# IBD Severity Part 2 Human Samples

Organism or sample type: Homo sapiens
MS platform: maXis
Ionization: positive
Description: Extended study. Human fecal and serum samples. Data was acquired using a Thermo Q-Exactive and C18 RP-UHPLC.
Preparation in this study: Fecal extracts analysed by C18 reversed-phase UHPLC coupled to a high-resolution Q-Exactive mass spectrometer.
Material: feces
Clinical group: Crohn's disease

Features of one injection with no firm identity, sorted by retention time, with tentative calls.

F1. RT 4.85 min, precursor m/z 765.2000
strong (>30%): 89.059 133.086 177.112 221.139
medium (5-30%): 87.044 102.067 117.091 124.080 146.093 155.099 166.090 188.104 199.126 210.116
Small ions: 89.059 C4H9O2+, 87.044 C4H7O2+. No formula scored well. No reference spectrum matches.

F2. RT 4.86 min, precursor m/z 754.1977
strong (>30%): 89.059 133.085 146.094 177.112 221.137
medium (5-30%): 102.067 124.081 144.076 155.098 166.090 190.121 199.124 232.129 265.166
Small ions: 89.059 C4H9O2+. No formula scored well. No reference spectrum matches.

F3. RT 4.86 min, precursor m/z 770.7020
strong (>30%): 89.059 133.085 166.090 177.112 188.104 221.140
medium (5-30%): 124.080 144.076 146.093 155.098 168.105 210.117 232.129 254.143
Small ions: 89.059 C4H9O2+. No formula scored well. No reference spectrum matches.

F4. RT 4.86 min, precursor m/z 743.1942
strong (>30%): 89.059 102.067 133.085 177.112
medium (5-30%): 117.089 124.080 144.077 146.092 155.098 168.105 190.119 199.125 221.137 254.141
Small ions: 89.059 C4H9O2+. No formula scored well. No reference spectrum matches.

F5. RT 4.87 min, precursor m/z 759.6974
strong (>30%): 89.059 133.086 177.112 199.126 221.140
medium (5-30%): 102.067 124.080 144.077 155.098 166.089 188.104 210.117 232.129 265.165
Small ions: 89.059 C4H9O2+. No formula scored well. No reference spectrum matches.

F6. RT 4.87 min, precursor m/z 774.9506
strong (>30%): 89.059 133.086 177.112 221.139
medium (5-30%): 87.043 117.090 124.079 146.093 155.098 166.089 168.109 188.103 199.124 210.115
Small ions: 89.059 C4H9O2+, 87.043 C4H7O2+. No formula scored well. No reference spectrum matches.

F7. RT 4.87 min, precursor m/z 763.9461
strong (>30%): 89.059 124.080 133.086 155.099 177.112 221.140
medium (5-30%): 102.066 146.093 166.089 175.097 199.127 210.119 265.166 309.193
Small ions: 89.059 C4H9O2+. No formula scored well. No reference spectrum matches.

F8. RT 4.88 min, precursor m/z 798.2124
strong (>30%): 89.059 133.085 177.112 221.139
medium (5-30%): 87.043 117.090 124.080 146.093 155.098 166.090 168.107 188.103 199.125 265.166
Small ions: 89.059 C4H9O2+, 87.043 C4H7O2+. No formula scored well. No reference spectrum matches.

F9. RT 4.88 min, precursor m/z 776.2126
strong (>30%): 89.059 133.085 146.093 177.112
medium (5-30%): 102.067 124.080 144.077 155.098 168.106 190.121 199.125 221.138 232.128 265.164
Small ions: 89.059 C4H9O2+. No formula scored well. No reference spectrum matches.

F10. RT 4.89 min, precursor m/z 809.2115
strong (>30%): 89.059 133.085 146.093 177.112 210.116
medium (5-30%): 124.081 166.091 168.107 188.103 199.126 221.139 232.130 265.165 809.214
Small ions: 89.059 C4H9O2+. No formula scored well. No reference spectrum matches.

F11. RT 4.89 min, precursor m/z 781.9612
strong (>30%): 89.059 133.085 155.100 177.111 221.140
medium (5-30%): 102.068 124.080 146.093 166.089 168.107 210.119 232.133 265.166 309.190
Small ions: 89.059 C4H9O2+. No formula scored well. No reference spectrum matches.

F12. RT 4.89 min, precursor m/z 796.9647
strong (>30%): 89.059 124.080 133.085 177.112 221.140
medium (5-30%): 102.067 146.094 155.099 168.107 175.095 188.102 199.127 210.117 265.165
Small ions: 89.059 C4H9O2+. No formula scored well. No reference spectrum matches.

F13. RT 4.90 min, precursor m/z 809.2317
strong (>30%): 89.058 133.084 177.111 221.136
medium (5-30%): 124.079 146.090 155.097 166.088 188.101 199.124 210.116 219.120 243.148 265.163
Small ions: 89.058 C4H9O2+. No formula scored well. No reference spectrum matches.

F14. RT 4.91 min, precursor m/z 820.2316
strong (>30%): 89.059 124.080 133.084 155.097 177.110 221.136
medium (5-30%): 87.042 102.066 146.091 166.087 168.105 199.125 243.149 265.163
Small ions: 89.059 C4H9O2+, 87.042 C4H7O2+. No formula scored well. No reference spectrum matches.

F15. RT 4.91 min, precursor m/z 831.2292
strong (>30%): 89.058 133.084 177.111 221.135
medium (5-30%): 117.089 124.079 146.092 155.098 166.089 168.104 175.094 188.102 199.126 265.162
Small ions: 89.058 C4H9O2+. No formula scored well. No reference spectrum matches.

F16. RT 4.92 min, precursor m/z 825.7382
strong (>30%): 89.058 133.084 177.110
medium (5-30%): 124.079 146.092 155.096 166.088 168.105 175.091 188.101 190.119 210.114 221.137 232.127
Small ions: 89.058 C4H9O2+. No formula scored well. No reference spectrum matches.

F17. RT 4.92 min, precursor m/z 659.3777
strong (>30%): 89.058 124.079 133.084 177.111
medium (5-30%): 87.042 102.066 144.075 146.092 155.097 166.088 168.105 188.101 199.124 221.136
Small ions: 89.058 C4H9O2+, 87.042 C4H7O2+. No formula scored well. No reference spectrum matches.

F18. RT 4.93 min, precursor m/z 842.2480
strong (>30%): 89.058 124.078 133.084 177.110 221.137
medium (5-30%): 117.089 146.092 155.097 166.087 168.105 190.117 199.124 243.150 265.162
Small ions: 89.058 C4H9O2+. No formula scored well. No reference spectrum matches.

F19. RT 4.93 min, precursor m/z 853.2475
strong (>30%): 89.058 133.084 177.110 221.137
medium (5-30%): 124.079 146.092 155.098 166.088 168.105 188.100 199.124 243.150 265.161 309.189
Small ions: 89.058 C4H9O2+. No formula scored well. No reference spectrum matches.

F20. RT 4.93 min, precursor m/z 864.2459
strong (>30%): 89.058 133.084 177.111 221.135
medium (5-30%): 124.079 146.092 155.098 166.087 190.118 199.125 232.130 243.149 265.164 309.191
Small ions: 89.058 C4H9O2+. No formula scored well. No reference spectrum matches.

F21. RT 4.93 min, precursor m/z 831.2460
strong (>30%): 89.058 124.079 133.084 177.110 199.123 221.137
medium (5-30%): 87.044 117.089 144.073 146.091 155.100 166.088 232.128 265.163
Small ions: 89.058 C4H9O2+, 87.044 C4H7O2+. No formula scored well. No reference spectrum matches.

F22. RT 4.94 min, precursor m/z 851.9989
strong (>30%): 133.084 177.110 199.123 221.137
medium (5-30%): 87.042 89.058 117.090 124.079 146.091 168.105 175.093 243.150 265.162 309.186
Small ions: 89.058 C4H9O2+, 87.042 C4H7O2+. No formula scored well. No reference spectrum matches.

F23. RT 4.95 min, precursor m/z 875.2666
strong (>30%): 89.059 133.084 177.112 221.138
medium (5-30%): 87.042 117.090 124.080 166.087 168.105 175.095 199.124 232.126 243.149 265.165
Small ions: 89.059 C4H9O2+, 87.042 C4H7O2+. No formula scored well. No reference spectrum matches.

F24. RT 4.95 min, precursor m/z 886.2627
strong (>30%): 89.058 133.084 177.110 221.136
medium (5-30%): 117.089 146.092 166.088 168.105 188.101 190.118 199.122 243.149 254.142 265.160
Small ions: 89.058 C4H9O2+. No formula scored well. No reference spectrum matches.

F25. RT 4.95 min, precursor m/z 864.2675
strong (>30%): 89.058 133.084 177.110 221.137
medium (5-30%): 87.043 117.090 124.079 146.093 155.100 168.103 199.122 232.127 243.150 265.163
Small ions: 89.058 C4H9O2+, 87.043 C4H7O2+. No formula scored well. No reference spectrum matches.

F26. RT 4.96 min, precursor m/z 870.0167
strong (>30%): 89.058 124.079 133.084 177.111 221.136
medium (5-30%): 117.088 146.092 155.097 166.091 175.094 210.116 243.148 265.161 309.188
Small ions: 89.058 C4H9O2+. No formula scored well. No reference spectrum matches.

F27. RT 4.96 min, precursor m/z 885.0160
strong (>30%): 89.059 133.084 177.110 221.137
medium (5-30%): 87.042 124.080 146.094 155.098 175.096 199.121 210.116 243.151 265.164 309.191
Small ions: 89.059 C4H9O2+, 87.042 C4H7O2+. No formula scored well. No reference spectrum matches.

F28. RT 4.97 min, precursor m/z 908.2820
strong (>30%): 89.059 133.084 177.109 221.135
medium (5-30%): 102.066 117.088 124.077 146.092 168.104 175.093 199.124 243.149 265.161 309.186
Small ions: 89.059 C4H9O2+. No formula scored well. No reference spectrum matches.

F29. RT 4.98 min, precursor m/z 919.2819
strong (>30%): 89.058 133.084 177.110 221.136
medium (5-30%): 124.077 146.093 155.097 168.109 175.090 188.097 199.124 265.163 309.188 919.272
Small ions: 89.058 C4H9O2+. No formula scored well. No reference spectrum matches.
